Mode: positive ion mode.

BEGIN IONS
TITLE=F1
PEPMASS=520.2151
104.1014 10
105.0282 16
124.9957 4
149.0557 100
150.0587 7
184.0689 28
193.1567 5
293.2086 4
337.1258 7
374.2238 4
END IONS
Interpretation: Composition C26H34NO10+; not identified further. This scan alone may not settle the call. Much of the strong signal is not assigned to this ion. Retention time: 389 s.

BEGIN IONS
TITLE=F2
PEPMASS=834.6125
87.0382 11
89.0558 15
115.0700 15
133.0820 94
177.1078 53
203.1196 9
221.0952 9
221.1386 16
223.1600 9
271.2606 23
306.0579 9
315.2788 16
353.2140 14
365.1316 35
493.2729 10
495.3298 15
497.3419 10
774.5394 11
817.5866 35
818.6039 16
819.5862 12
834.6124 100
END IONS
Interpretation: Tentative composition C41H88NO15+. This scan alone may not settle the call. Retention time: 428 s.

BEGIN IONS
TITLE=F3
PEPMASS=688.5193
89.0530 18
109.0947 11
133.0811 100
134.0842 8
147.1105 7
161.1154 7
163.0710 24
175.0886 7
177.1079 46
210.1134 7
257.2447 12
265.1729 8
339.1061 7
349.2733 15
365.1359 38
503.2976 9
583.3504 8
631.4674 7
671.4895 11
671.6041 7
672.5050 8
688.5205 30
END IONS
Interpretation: Tentative composition C34H74NO12+. This scan alone may not settle the call. Much of the strong signal is not assigned to this ion. Retention time: 421 s.

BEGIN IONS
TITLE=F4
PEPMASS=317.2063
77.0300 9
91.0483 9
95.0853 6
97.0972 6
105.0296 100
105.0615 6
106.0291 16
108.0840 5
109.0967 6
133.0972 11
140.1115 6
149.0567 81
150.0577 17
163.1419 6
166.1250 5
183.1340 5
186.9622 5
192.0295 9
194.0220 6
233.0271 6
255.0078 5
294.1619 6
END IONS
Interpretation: Tentative composition C18H30NaO3+. Another ion of the same compound would help confirm this. Retention time: 427 s.

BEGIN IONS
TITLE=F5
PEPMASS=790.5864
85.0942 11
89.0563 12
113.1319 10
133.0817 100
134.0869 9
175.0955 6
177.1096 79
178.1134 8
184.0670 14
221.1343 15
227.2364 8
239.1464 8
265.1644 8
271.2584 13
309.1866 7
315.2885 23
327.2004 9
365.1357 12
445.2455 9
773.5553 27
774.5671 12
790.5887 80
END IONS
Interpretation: Tentative composition C39H84NO14+. This scan alone may not settle the call. Much of the strong signal is not assigned to this ion. Retention time: 432 s.

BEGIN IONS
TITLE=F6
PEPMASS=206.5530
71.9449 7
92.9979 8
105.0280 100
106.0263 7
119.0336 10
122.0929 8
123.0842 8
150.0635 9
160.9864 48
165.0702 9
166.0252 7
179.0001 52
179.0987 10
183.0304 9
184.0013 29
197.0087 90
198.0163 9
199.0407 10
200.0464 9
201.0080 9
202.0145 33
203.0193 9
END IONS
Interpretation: Unassigned. Retention time: 380 s.

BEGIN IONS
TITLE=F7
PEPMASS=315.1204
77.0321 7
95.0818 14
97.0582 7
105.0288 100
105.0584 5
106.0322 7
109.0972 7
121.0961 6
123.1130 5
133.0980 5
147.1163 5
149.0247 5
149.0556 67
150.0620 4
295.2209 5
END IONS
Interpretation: Composition C18H19O5+; not identified further. This scan alone may not settle the call. Much of the strong signal is not assigned to this ion. Retention time: 434 s.

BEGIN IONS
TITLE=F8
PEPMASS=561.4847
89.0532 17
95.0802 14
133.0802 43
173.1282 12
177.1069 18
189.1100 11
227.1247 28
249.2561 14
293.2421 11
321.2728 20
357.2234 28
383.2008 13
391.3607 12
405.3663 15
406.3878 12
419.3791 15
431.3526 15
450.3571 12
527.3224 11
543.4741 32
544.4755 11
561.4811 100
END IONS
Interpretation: Tentative composition C36H65O4+. This scan alone may not settle the call. Retention time: 428 s.

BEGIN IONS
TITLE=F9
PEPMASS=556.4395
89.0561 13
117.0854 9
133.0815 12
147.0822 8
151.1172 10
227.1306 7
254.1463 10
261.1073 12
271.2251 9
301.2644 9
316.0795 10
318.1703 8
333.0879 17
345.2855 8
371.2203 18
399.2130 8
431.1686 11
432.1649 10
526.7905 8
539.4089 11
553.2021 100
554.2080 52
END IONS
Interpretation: Ion C28H62NO9+, likely [M+NH4]+ of C28H58O9; structure open. Much of the strong signal is not assigned to this ion. Retention time: 422 s.

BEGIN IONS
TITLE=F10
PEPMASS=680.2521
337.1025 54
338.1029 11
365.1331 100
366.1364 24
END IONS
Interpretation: Ranked ion formulas (unconfirmed): C30H43NNaO15+ 0.20. Retention time: 409 s.

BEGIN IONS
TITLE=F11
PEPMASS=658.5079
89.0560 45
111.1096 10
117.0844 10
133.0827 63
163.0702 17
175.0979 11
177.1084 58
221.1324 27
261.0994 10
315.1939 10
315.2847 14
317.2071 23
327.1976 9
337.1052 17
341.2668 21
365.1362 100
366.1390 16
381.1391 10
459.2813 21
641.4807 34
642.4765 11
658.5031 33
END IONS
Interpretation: Composition C33H72NO11+; not identified further. This scan alone may not settle the call. Much of the strong signal is not assigned to this ion. Retention time: 435 s.

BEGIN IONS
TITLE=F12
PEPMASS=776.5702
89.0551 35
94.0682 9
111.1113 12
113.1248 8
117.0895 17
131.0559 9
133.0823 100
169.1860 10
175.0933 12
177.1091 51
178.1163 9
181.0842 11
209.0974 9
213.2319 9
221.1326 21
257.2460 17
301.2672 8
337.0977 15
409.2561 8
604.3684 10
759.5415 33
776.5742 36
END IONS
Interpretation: Tentative composition C38H82NO14+. Much of the strong signal is not assigned to this ion. Retention time: 420 s.

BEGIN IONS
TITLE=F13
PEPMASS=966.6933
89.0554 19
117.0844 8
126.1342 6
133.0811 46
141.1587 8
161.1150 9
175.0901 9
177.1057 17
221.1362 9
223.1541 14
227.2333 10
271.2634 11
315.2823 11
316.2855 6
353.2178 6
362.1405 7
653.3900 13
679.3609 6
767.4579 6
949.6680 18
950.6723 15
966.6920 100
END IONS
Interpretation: Neutral losses: NH3 to 949.6680. Retention time: 436 s.

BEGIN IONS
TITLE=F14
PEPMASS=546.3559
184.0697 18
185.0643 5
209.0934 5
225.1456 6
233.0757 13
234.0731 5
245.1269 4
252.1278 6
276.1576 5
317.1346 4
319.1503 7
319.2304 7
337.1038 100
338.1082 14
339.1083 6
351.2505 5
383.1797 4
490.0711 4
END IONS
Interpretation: Tentative composition C28H53NO7P+. This scan alone may not settle the call. Much of the strong signal is not assigned to this ion. Retention time: 399 s.

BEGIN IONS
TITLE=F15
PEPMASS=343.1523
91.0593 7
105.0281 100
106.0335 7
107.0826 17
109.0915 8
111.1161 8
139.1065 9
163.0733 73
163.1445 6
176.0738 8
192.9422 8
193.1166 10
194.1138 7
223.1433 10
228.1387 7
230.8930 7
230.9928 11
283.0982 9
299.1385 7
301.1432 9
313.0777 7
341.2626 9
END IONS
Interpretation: Composition C20H23O5+; not identified further. This scan alone may not settle the call. Much of the strong signal is not assigned to this ion. Retention time: 389 s.

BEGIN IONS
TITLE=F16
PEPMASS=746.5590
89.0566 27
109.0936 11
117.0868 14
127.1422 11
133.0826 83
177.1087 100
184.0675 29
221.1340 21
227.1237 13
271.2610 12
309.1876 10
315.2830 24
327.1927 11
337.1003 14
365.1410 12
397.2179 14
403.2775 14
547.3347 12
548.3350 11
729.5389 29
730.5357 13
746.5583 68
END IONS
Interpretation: Tentative composition C37H80NO13+. This scan alone may not settle the call. Much of the strong signal is not assigned to this ion. Retention time: 431 s.

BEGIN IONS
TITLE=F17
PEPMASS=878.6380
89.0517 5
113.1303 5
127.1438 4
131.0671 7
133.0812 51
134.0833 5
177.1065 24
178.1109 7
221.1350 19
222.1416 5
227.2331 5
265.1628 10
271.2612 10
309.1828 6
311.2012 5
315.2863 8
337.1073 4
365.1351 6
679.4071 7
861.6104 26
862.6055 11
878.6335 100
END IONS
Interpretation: Tentative composition C43H92NO16+. Retention time: 430 s.

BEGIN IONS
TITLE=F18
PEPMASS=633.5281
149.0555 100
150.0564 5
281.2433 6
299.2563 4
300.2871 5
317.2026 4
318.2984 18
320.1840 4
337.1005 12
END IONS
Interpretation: Tentative composition C36H73O8+. This scan alone may not settle the call. Much of the strong signal is not assigned to this ion. Retention time: 382 s.

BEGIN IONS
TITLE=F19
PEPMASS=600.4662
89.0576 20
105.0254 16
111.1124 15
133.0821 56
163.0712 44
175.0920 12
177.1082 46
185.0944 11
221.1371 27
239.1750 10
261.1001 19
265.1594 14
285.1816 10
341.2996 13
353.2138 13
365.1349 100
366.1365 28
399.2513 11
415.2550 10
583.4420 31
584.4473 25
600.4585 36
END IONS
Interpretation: Composition C30H66NO10+; not identified further. This scan alone may not settle the call. Much of the strong signal is not assigned to this ion. Retention time: 424 s.

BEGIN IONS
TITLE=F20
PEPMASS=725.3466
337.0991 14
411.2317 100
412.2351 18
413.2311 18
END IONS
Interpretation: Tentative composition C38H54NaO12+. Retention time: 388 s.

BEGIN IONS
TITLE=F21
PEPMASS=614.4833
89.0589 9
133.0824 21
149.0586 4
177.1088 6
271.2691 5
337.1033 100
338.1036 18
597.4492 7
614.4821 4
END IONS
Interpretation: Tentative composition C31H68NO10+. Retention time: 435 s.

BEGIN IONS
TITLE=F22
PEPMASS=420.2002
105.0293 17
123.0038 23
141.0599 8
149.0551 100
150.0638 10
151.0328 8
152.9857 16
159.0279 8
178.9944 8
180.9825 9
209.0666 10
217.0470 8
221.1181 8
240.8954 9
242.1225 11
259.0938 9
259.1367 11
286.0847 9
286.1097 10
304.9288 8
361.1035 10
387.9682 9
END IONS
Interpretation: Composition C22H30NO7+; not identified further. This scan alone may not settle the call. Much of the strong signal is not assigned to this ion. Retention time: 378 s.

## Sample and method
Source: Homo sapiens
Instrument: maXis
Study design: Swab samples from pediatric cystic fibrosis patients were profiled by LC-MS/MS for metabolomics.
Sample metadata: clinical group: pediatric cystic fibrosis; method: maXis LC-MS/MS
Data set: Pediatric CF samples
Repository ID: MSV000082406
